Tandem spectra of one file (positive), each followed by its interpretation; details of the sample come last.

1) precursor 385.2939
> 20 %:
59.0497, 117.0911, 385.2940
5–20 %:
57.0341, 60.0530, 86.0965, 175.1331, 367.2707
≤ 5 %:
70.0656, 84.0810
C20H42NaO5+; most likely C20H42O5 as [M+Na]+. No structure assigned. This ion alone may not settle the call. Retention time: 3.3 min.
Assigned peaks: 385.2940 C20H42NaO5+ precursor; 175.1331 C9H19O3+; 117.0911 C6H13O2+; 59.0497 C3H7O+; 57.0341 C3H5O+

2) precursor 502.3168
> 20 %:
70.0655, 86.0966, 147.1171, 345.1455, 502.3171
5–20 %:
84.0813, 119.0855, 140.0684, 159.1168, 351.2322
Tentative composition C29H44NO6+. This scan alone may not settle the call. Retention time: 3.3 min.
Assigned peaks: 502.3171 C29H44NO6+ precursor; 351.2322 C24H31O2+; 159.1168 C12H15+; 147.1171 C11H15+; 119.0855 C9H11+; 86.0966 C5H12N+; 84.0813 C5H10N+; 70.0655 C4H8N+

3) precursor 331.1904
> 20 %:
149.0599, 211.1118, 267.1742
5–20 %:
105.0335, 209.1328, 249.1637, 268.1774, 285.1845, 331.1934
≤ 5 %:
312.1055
Ion formula C20H27O4+; adduct and structure open. This scan alone may not settle the call. Retention time: 3.3 min.
Assigned peaks: 331.1934 C20H27O4+ precursor; 285.1845 C19H25O2+; 267.1742 C19H23O+; 249.1637 C19H21+; 211.1118 C15H15O+; 209.1328 C16H17+; 149.0599 C9H9O2+; 105.0335 C7H5O+

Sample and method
Organism: Mus musculus
Instrument: QExactive
Run details: material: feces; strain: DBA/2J; time: 1 week
Title: Mouse Paroxetine administration
